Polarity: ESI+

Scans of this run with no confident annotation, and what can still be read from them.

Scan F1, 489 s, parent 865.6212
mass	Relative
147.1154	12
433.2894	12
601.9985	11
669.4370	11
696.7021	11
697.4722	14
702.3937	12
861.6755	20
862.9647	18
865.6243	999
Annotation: Best ion formula, uncertain: C44H90NaO14+. This ion alone may not settle the call.

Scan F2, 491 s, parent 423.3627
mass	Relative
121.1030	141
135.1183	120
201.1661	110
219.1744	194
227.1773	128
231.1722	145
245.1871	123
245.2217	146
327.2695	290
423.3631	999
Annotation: Ion formula C30H47O+; adduct and structure open. A better scan would help confirm this.

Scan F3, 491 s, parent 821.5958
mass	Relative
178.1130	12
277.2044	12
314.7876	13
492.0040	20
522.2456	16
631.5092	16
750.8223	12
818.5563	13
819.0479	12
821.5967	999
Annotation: Best ion formula, uncertain: C42H86NaO13+. This ion alone may not settle the call.

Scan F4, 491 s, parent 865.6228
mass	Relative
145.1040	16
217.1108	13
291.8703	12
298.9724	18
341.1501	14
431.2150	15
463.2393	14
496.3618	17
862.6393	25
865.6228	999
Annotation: Best ion formula, uncertain: C44H90NaO14+. This ion alone may not settle the call.

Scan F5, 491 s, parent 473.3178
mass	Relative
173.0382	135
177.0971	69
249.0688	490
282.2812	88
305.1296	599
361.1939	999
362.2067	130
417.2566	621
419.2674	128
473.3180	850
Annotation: Best ion formula, uncertain: C31H41N2O2+. A better scan would help confirm this.

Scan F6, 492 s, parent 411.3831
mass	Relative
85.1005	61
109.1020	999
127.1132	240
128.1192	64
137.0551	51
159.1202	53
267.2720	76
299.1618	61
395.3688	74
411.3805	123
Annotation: Ion formula C26H51O3+; adduct and structure open. A better scan would help confirm this.

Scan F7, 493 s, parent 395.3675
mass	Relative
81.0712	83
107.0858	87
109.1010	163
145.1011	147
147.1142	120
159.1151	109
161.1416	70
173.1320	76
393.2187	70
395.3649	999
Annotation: Best ion formula, uncertain: C29H47+.

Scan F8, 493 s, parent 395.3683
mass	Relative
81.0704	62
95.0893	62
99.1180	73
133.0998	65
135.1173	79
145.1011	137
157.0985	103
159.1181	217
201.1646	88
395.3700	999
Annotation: Fragments with one fitting formula: 145.1011 C11H13+, 135.1173 C10H15+, 81.0704 C6H9+.

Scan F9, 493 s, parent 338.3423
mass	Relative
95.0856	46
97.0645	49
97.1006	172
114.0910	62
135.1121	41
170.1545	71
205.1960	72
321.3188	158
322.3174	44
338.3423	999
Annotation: Likely the lipid FA 22:1 amide (C22H43NO, [M+H]+).

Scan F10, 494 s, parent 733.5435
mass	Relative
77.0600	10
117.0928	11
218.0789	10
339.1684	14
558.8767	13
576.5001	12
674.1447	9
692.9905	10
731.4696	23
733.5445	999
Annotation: Best ion formula, uncertain: C38H78NaO11+. This ion alone may not settle the call.

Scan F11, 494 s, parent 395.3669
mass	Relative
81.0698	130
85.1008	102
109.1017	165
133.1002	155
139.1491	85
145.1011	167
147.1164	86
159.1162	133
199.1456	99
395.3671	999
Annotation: Best ion formula, uncertain: C29H47+. A better scan would help confirm this. Confidence 0.87.
Assigned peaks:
m/z 81.0698 C6H9+
m/z 85.1008 C6H13+
m/z 109.1017 C8H13+
m/z 133.1002 C10H13+
m/z 145.1011 C11H13+
m/z 147.1164 C11H15+
m/z 159.1162 C12H15+
m/z 395.3671 C29H47+ (precursor)

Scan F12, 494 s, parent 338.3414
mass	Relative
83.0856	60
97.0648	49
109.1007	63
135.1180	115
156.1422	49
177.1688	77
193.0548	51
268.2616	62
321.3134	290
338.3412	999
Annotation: A weak lead: FA 22:1 amide, C22H43NO, [M+H]+.

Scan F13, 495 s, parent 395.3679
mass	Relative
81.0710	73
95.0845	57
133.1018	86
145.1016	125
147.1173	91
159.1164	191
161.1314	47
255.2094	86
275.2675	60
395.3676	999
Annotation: Ion formula C29H47+; adduct and structure open. A better scan would help confirm this. Confidence 0.93.
Assigned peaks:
m/z 95.0845 C7H11+
m/z 133.1018 C10H13+
m/z 145.1016 C11H13+
m/z 147.1173 C11H15+
m/z 159.1164 C12H15+
m/z 161.1314 C12H17+
m/z 255.2094 C19H27+
m/z 395.3676 C29H47+ (precursor)

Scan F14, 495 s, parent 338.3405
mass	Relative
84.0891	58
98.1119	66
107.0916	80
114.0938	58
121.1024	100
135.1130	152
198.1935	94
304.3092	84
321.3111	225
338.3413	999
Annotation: Ion formula C22H44NO+; adduct and structure open. A better scan would help confirm this.

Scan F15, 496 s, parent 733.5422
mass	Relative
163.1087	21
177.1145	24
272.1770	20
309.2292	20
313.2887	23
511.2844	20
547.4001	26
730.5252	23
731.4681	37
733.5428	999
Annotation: Best ion formula, uncertain: C38H78NaO11+. This ion alone may not settle the call.

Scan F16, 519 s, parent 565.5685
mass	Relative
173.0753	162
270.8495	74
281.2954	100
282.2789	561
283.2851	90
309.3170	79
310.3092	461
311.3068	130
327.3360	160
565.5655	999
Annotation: [M+H]+ of C36H72N2O2; a weak lead is N-[2-(hexadecanoylamino)ethyl]octadecanamide, CCCCCCCCCCCCCCCCCC(=O)NCCNC(=O)CCCCCCCCCCCCCCC or something close to it. A better scan would help confirm this. Confidence 0.68.
Possible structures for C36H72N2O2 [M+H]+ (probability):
N-[2-(hexadecanoylamino)ethyl]octadecanamide, CCCCCCCCCCCCCCCCCC(=O)NCCNC(=O)CCCCCCCCCCCCCCC, p=68%
none of these, p=32%
Assigned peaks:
m/z 281.2954 C18H37N2+
m/z 282.2789 C18H36NO+
m/z 310.3092 C20H40NO+
m/z 327.3360 C20H43N2O+
m/z 565.5655 C36H73N2O2+ (precursor)

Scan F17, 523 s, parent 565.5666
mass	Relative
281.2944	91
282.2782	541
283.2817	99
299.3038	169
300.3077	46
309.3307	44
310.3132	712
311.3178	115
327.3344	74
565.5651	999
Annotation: Ion formula C36H73N2O2+; adduct and structure open. A better scan would help confirm this.

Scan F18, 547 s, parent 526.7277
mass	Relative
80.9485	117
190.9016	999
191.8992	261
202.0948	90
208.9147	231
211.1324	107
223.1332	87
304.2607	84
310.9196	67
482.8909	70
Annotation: Reads as inorganic or metal-containing ion. Confidence 0.65.

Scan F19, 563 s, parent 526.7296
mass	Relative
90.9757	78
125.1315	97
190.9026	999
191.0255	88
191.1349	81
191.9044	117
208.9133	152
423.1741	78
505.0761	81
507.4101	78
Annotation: Reads as inorganic or metal-containing ion. A better scan would help confirm this. Confidence 0.68.

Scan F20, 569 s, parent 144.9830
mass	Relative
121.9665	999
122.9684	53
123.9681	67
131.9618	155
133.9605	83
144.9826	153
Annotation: Reads as inorganic or metal-containing ion. Confidence 0.80.

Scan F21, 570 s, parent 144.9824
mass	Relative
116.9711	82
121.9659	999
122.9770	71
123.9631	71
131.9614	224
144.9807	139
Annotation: Reads as inorganic or metal-containing ion. Confidence 0.80.

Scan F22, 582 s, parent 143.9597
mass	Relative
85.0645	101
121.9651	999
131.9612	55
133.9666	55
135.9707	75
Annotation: Reads as inorganic or metal-containing ion. A better scan would help confirm this. Confidence 0.76.

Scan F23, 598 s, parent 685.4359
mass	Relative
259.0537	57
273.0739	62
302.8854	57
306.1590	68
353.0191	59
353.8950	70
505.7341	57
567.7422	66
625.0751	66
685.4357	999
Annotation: Best ion formula, uncertain: C42H63NaO4P+. This ion alone may not settle the call.

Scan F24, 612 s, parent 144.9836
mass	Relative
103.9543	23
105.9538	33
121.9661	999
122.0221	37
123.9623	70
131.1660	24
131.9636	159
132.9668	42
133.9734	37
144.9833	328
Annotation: Reads as inorganic or metal-containing ion. Confidence 0.80.

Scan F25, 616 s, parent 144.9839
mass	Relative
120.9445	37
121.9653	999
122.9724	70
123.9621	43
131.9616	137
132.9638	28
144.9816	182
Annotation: Reads as inorganic or metal-containing ion. Confidence 0.80.

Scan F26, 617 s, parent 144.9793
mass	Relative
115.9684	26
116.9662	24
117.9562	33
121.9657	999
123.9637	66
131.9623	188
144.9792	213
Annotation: Reads as inorganic or metal-containing ion. Confidence 0.80.

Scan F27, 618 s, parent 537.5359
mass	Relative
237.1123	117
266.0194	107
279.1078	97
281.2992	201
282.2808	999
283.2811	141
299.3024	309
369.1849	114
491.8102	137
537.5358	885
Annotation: Best ion formula, uncertain: C34H69N2O2+.
